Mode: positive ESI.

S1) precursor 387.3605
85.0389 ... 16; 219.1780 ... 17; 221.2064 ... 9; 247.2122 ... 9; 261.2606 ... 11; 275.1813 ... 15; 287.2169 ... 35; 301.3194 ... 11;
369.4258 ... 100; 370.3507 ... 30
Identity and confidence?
Composition C27H47O+; not identified further. This scan alone may not settle the call. Some main peaks are unassigned, so the spectrum may be mixed. tR 2231 s.

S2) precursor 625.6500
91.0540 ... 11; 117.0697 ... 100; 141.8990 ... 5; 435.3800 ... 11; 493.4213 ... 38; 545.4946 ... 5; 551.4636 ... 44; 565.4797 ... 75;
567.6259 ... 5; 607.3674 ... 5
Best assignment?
Small ions: 117.0697 C9H9+, 91.0540 C7H7+. No confident formula. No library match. tR 2231 s.

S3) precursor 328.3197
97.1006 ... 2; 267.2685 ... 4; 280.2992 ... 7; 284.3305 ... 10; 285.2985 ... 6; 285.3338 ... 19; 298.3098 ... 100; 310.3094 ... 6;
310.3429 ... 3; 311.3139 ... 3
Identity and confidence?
C20H42NO2+; most likely C20H41NO2 as [M+H]+. No structure assigned. Confidence 0.86. tR 2248 s.
Peak assignments: 310.3094 C20H40NO+ (loss of H2O) | 298.3098 C19H40NO+ (loss of CH2O) | 284.3305 C19H42N+ (loss of CO2) | 280.2992 C19H38N+ (loss of CH4O2)
Structure candidates for C20H41NO2 [M+H]+, most likely first: NAE 18:0, CCCCCCCCCCCCCCCCCC(=O)NCCO 0.23 | N,N-Dimethylsphingosine, CCCCCCCCCCCCCC=CC(O)C(CO)N(C)C 0.03 | other 0.74

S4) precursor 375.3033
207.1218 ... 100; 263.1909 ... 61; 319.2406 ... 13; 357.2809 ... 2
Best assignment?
Tentative composition C28H39+. This scan alone may not settle the call. Some main peaks are unassigned, so the spectrum may be mixed. tR 2253 s.

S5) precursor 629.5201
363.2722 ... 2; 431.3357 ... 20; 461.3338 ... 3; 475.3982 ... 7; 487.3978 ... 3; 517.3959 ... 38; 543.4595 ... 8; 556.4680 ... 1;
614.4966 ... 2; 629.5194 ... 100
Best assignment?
Likely inorganic or metal-containing ion. This scan alone may not settle the call. Confidence 0.64. tR 2254 s.

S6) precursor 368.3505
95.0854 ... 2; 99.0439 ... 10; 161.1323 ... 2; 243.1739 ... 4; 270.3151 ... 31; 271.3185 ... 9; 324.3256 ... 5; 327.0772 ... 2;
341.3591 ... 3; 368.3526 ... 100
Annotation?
C23H46NO2+; most likely C23H45NO2 as [M+H]+. No structure assigned. Confidence 0.84. tR 2257 s.
Peak assignments: 368.3526 C23H46NO2+ (precursor) | 324.3256 C21H42NO+ (loss of C2H4O) | 270.3151 C18H40N+ (loss of C5H6O2) | 161.1323 C12H17+ | 99.0439 C5H7O2+ | 95.0854 C7H11+
Structure candidates for C23H45NO2 [M+H]+, most likely first: CCCCCCCCCCCCCCCCCCNC(=O)CCC(C)=O (in silico) 0.16 | other 0.84

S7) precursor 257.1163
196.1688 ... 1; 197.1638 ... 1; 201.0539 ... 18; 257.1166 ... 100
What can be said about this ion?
C16H17O3+; most likely C16H16O3 as [M+H]+. No structure assigned. Confidence 0.83. tR 2261 s.
Peak assignments: 257.1166 C16H17O3+ (precursor) | 201.0539 C12H9O3+ (loss of C4H8)

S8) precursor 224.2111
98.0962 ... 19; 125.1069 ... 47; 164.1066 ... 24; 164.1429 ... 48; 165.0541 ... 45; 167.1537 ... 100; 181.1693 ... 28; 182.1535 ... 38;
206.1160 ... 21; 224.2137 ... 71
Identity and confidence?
C13H26N3+; most likely C13H25N3 as [M+H]+. No structure assigned. This scan alone may not settle the call. Confidence 0.81. tR 2262 s.
Peak assignments: 224.2137 C13H26N3+ (precursor) | 181.1693 C11H21N2+ (loss of C2H5N) | 167.1537 C10H19N2+ (loss of C3H7N) | 164.1429 C11H18N+ (loss of C2H8N2) | 125.1069 C7H13N2+ (loss of C6H13N) | 98.0962 C6H12N+

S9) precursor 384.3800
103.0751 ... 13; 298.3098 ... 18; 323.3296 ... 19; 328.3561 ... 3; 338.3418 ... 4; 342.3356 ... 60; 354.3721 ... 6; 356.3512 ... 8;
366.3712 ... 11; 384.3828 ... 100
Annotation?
Tentative composition C24H50NO2+. Confidence 0.79. tR 2263 s.
Peak assignments: 384.3828 C24H50NO2+ (precursor) | 366.3712 C24H48NO+ (loss of H2O) | 356.3512 C22H46NO2+ (loss of C2H4) | 354.3721 C23H48NO+ (loss of CH2O) | 342.3356 C21H44NO2+ (loss of C3H6) | 338.3418 C22H44NO+ (loss of C2H6O) | 328.3561 C21H46NO+ (loss of C3H4O) | 323.3296 C22H43O+ (loss of C2H7NO) | 298.3098 C19H40NO+ (loss of C5H10O) | 103.0751 C5H11O2+

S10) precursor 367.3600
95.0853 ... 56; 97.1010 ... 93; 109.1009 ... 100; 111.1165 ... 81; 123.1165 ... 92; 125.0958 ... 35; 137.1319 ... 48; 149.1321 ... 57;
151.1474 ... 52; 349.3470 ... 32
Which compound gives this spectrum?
Small ions: 151.1474 C11H19+, 149.1321 C11H17+, 137.1319 C10H17+, 123.1165 C9H15+, 111.1165 C8H15+, 109.1009 C8H13+, 97.1010 C7H13+, 95.0853 C7H11+. No confident formula. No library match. tR 2274 s.

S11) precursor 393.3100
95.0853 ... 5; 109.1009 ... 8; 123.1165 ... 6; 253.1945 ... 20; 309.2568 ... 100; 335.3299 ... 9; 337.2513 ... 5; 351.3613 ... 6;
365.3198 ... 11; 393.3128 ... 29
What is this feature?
Small ions: 123.1165 C9H15+, 109.1009 C8H13+. Tentative formulas, best first: C23H41N2O3+ (score 0.13, explains 62%). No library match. tR 2281 s.

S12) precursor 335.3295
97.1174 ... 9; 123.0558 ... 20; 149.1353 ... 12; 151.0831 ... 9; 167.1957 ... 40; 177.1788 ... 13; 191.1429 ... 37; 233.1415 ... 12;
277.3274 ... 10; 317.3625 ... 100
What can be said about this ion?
Composition C23H43O+; not identified further. This scan alone may not settle the call. Some main peaks are unassigned, so the spectrum may be mixed. tR 2287 s.

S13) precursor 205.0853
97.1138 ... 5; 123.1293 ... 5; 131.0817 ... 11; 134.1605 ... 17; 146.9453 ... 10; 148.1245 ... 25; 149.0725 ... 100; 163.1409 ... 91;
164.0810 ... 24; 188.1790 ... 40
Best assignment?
Tentative composition C12H13O3+. This scan alone may not settle the call. Some main peaks are unassigned, so the spectrum may be mixed. tR 2296 s.

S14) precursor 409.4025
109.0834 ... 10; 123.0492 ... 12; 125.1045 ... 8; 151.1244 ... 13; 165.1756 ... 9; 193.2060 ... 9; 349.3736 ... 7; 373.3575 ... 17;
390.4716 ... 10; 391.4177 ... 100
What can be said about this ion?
Composition C27H53O2+; not identified further. This scan alone may not settle the call. Some main peaks are unassigned, so the spectrum may be mixed. tR 2300 s.

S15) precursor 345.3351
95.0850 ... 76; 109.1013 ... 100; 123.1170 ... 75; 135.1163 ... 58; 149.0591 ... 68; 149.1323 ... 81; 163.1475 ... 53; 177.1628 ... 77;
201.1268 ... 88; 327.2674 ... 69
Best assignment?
Tentative composition C21H45O3+. This scan alone may not settle the call. tR 2303 s.

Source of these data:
Source: Homo sapiens
Mass spectrometer: LTQ Orbitrap Velos
Study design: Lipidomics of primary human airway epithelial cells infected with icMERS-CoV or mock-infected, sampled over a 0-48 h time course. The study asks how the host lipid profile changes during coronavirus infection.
Treatment: mock infection
Method: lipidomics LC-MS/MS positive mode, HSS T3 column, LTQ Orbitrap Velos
Time: 48 h
Material: primary human airway epithelial cells
Title: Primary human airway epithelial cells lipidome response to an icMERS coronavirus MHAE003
